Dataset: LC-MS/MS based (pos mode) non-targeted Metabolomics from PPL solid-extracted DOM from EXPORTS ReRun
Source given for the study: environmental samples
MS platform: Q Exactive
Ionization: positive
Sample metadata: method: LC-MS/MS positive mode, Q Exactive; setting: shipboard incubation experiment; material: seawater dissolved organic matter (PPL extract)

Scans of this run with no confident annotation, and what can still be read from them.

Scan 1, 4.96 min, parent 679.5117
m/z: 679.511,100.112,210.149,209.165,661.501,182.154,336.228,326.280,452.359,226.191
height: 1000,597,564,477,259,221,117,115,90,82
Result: [M+H]+ of C36H66N6O6; a weak lead is O=C1CCCCC(=O)NCCCCCCNC(=O)CCCCC(=O)NCCCCCCNC(=O)CCCCC(=O)NCCCCCCN1 or something close to it. Likely class: Lactams. Estimated probability 0.51.
Peak formulas, by exact mass: 679.511 C36H67N6O6+ (precursor); 661.501 C36H65N6O5+ loss of H2O; 452.359 C24H46N5O3+; 226.191 C12H24N3O+; 210.149 C12H20NO2+; 209.165 C12H21N2O+; 182.154 C11H20NO+; 100.112 C6H14N+
Ranked candidates for C36H66N6O6 [M+H]+: 35% O=C1CCCCC(=O)NCCCCCCNC(=O)CCCCC(=O)NCCCCCCNC(=O)CCCCC(=O)NCCCCCCN1; 65% other

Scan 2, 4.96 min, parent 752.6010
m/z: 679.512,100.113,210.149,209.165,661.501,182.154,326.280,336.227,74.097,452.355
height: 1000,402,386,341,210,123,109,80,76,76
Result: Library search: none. No formula scored well. By mass alone: 100.113 C6H14N+.

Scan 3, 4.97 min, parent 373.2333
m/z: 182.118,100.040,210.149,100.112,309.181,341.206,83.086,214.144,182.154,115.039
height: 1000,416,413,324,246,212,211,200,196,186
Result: [M+H]+ of C18H32N2O6; a weak lead is COC(=O)CCCC(=O)NCCCCCCNC(=O)CCCC(=O)OC or something close to it. Likely class: Fatty Acyls. Estimated probability 0.51.
Peak formulas, by exact mass: 309.181 C16H25N2O4+ loss of C2H8O2; 214.144 C11H20NO3+ loss of C7H13NO3; 210.149 C12H20NO2+ loss of C6H13NO4; 182.154 C11H20NO+ loss of C7H13NO5; 182.118 C10H16NO2+ loss of C8H17NO4; 115.039 C5H7O3+; 100.112 C6H14N+; 100.040 C4H6NO2+; 83.086 C6H11+

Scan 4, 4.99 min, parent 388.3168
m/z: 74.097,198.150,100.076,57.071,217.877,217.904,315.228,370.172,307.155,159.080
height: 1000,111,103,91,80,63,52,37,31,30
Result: Best ion formula, uncertain: C20H42N3O4+. Estimated probability 0.54.
Peak formulas, by exact mass: 315.228 C16H31N2O4+ loss of C4H11N; 198.150 C11H20NO2+ loss of C9H22N2O2; 100.076 C5H10NO+; 74.097 C4H12N+; 57.071 C4H9+

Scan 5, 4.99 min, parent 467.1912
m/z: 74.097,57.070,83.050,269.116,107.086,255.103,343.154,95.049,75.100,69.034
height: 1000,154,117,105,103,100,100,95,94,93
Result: Best ion formula, uncertain: C23H31O10+. Another ion of the same compound would help confirm this. Much of the strong signal is not assigned to this ion.

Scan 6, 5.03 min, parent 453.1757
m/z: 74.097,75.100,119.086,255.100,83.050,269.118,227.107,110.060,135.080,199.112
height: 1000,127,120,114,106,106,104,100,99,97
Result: Best ion formula, uncertain: C22H29O10+. Another ion of the same compound would help confirm this. Much of the strong signal is not assigned to this ion.

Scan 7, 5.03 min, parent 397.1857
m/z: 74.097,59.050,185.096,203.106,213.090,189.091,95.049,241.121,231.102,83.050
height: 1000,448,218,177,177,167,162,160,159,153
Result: Ion C20H29O8+, likely [M+H]+ of C20H28O8; structure open. Estimated probability 0.93.
Peak formulas, by exact mass: 231.102 C14H15O3+ loss of C6H14O5; 203.106 C13H15O2+ loss of C7H14O6; 189.091 C12H13O2+; 185.096 C13H13O+; 95.049 C6H7O+; 83.050 C5H7O+; 59.050 C3H7O+

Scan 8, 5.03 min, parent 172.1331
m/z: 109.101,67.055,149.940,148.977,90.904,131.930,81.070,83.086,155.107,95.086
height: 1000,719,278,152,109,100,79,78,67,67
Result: Ion C9H18NO2+, likely [M+NH4]+ of C9H14O2; structure open. Estimated probability 0.86.
Peak formulas, by exact mass: 155.107 C9H15O2+ loss of NH3; 109.101 C8H13+ loss of CH5NO2; 95.086 C7H11+ loss of C2H7NO2; 83.086 C6H11+ loss of C3H7NO2; 81.070 C6H9+ loss of C3H9NO2; 67.055 C5H7+ loss of C4H11NO2

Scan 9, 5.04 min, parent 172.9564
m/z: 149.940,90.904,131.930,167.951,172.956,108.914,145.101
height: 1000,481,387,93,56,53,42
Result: Likely inorganic or metal-containing ion. Estimated probability 0.80.

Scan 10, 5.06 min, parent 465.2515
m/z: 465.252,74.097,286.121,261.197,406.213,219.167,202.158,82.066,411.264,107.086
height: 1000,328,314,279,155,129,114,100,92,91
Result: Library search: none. No formula scored well. By mass alone: 107.086 C8H11+, 82.066 C5H8N+, 74.097 C4H12N+.

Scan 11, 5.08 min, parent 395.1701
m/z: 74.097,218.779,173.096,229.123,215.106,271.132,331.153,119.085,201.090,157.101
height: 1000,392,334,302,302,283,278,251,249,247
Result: Ion C20H27O8+, likely [M+H]+ of C20H26O8; structure open. Estimated probability 0.87.
Peak formulas, by exact mass: 229.123 C15H17O2+ loss of C5H10O6; 173.096 C12H13O+; 157.101 C12H13+; 119.085 C9H11+

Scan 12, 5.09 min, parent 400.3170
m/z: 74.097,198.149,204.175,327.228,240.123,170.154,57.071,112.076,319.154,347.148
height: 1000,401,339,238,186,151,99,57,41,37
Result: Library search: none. Formula candidates: C21H42N3O4+, score 0.55. Top candidate: [M+H]+ of C21H41N3O4. Assuming C21H42N3O4+: fragments: 327.228 C17H31N2O4+, 204.175 C14H22N+, 198.149 C11H20NO2+, 170.154 C10H20NO+, 112.076 C6H10NO+, 74.097 C4H12N+, 57.071 C4H9+.

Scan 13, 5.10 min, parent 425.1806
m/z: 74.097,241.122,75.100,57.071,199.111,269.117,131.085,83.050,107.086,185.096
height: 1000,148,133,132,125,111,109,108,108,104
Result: Best ion formula, uncertain: C21H29O9+. Much of the strong signal is not assigned to this ion.

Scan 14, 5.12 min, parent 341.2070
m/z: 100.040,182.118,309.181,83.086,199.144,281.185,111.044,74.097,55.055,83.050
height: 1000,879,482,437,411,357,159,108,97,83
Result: Ion C17H29N2O5+, likely [M+H]+ of C17H28N2O5; structure open. Estimated probability 0.82.
Peak formulas, by exact mass: 309.181 C16H25N2O4+ loss of CH4O; 199.144 C10H19N2O2+ loss of C7H10O3; 182.118 C10H16NO2+ loss of C7H13NO3; 111.044 C6H7O2+; 100.040 C4H6NO2+; 83.086 C6H11+; 83.050 C5H7O+; 74.097 C4H12N+; 55.055 C4H7+

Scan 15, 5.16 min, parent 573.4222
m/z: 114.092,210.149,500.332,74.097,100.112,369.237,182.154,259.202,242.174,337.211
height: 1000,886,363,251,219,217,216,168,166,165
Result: Ion C29H57N4O7+, likely [M+NH4]+ of C29H53N3O7; structure open. Estimated probability 0.75.
Peak formulas, by exact mass: 259.202 C13H27N2O3+; 210.149 C12H20NO2+; 182.154 C11H20NO+; 114.092 C6H12NO+; 100.112 C6H14N+; 74.097 C4H12N+

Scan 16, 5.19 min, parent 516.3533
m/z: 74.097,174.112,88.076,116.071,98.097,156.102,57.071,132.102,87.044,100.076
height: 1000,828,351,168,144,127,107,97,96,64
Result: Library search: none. Formula candidates: C27H50NO8+, score 0.74. Assuming C27H50NO8+: main product ions: 174.112 C8H16NO3+, 156.102 C8H14NO2+, 87.044 C4H7O2+, 57.071 C4H9+.

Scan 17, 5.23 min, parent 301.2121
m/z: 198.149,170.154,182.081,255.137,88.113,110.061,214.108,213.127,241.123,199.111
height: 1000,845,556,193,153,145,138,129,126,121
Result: Ion C15H29N2O4+, likely [M+H]+ of C15H28N2O4; structure open. Estimated probability 0.84.
Peak formulas, by exact mass: 214.108 C10H16NO4+ loss of C5H13N; 198.149 C11H20NO2+ loss of C4H9NO2; 170.154 C10H20NO+ loss of C5H9NO3; 110.061 C6H8NO+ loss of C9H21NO3; 88.113 C5H14N+

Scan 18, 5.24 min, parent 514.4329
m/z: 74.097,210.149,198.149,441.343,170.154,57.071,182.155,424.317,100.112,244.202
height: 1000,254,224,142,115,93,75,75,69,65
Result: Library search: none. No formula scored well. By mass alone: 170.154 C10H20NO+, 100.112 C6H14N+, 74.097 C4H12N+.

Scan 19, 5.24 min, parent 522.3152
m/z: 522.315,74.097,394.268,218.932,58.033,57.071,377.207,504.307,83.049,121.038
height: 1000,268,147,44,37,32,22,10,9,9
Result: Ion C25H45N3NaO7+, likely [M+Na]+ of C25H45N3O7; structure open. Likely class: Fatty Acyls. Another ion of the same compound would help confirm this. Estimated probability 0.89.
Peak formulas, by exact mass: 522.315 C25H45N3NaO7+ (precursor); 394.268 C19H37N3NaO4+ loss of C6H8O3; 74.097 C4H12N+; 57.071 C4H9+

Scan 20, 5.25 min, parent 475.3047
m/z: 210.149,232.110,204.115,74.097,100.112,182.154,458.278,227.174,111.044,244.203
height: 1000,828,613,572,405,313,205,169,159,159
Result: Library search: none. No formula scored well. Neutral losses: NH3 to 458.278. By mass alone: 111.044 C6H7O2+, 100.112 C6H14N+, 74.097 C4H12N+.

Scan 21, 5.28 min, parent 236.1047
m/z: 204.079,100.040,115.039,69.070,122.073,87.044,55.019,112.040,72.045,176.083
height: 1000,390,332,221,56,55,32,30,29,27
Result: Ion C10H19ClNO3+, likely [M+H]+ of C10H18ClNO3; structure open. Likely class: Fatty Acyls. Estimated probability 0.82.
Peak formulas, by exact mass: 204.079 C9H15ClNO2+ loss of CH4O; 122.073 C5H13ClN+ loss of C5H6O3; 115.039 C5H7O3+ loss of C5H12ClN; 100.040 C4H6NO2+ loss of C6H13ClO; 87.044 C4H7O2+ loss of C6H12ClNO; 69.070 C5H9+ loss of C5H10ClNO3
Ranked candidates for C10H18ClNO3 [M+H]+: 23% COC(=O)CCC(=O)NCCCCCCl (in silico); 77% other

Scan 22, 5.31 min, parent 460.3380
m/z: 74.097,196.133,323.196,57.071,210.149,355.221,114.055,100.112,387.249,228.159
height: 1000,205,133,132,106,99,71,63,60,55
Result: Ion C23H46N3O6+, likely [M+NH4]+ of C23H42N2O6; structure open. A better scan would help confirm this. Estimated probability 0.79.
Peak formulas, by exact mass: 387.249 C19H35N2O6+ loss of C4H11N; 228.159 C12H22NO3+; 210.149 C12H20NO2+; 196.133 C11H18NO2+; 114.055 C5H8NO2+; 100.112 C6H14N+; 74.097 C4H12N+; 57.071 C4H9+

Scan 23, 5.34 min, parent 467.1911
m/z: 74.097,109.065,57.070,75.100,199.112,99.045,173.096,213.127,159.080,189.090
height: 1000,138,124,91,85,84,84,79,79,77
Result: Best ion formula, uncertain: C23H31O10+. Much of the strong signal is not assigned to this ion.

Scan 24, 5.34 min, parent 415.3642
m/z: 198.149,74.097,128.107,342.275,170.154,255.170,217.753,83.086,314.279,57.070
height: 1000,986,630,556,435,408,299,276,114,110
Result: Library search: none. Formula candidates: C22H47N4O3+, score 0.10. By mass alone: 128.107 C7H14NO+, 83.086 C6H11+, 74.097 C4H12N+.

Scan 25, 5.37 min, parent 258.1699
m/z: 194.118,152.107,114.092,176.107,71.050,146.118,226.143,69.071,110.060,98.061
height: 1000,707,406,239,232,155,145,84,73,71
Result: Ion C13H24NO4+, likely [M+H]+ of C13H23NO4; structure open. Likely class: Fatty Acyls. Estimated probability 0.85.
Peak formulas, by exact mass: 226.143 C12H20NO3+ loss of CH4O; 194.118 C11H16NO2+ loss of C2H8O2; 176.107 C11H14NO+ loss of C2H10O3; 152.107 C9H14NO+ loss of C4H10O3; 146.118 C7H16NO2+ loss of C6H8O2; 114.092 C6H12NO+ loss of C7H12O3; 110.060 C6H8NO+ loss of C7H16O3; 98.061 C5H8NO+ loss of C8H16O3; 71.050 C4H7O+ loss of C9H17NO3; 69.071 C5H9+ loss of C8H15NO4

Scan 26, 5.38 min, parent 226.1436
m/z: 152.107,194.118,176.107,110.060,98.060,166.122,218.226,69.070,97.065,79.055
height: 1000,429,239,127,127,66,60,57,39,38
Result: Ion C12H20NO3+, likely [M+H]+ of C12H19NO3; structure open. Estimated probability 0.88.
Peak formulas, by exact mass: 194.118 C11H16NO2+ loss of CH4O; 176.107 C11H14NO+ loss of CH6O2; 166.122 C10H16NO+ loss of C2H4O2; 152.107 C9H14NO+ loss of C3H6O2; 110.060 C6H8NO+ loss of C6H12O2; 98.060 C5H8NO+ loss of C7H12O2; 69.070 C5H9+ loss of C7H11NO3

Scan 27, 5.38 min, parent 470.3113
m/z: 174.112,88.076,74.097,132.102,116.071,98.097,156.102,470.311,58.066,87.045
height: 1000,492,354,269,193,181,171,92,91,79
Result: [M+H]+ of C25H43NO7; best candidate, uncertain: CCC1OC(=O)C(C)C(OC2OC(C)C(O)C(N(C)C)C2O)C(C)CC(C)C(=O)C=CC1C. Likely class: Organooxygen compounds. Estimated probability 0.52.
Peak formulas, by exact mass: 470.311 C25H44NO7+ (precursor); 174.112 C8H16NO3+; 156.102 C8H14NO2+; 132.102 C6H14NO2+; 116.071 C5H10NO2+; 98.097 C6H12N+; 88.076 C4H10NO+; 87.045 C4H7O2+; 74.097 C4H12N+; 58.066 C3H8N+
Ranked candidates for C25H43NO7 [M+H]+: 52% CCC1OC(=O)C(C)C(OC2OC(C)C(O)C(N(C)C)C2O)C(C)CC(C)C(=O)C=CC1C; 48% other

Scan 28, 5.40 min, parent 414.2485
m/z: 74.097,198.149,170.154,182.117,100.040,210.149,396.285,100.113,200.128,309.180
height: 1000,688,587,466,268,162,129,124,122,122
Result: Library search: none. No formula scored well. By mass alone: 100.113 C6H14N+, 100.040 C4H6NO2+, 74.097 C4H12N+.

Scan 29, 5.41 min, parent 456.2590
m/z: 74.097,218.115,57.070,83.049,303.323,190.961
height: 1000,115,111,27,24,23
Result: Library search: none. Formula candidates: C23H38NO8+, score 0.63. By mass alone: 74.097 C4H12N+.

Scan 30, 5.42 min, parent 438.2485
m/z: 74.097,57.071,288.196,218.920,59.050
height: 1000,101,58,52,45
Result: Best ion formula, uncertain: C23H36NO7+. Estimated probability 0.66.
Peak formulas, by exact mass: 288.196 C18H26NO2+ loss of C5H10O5; 74.097 C4H12N+; 59.050 C3H7O+; 57.071 C4H9+
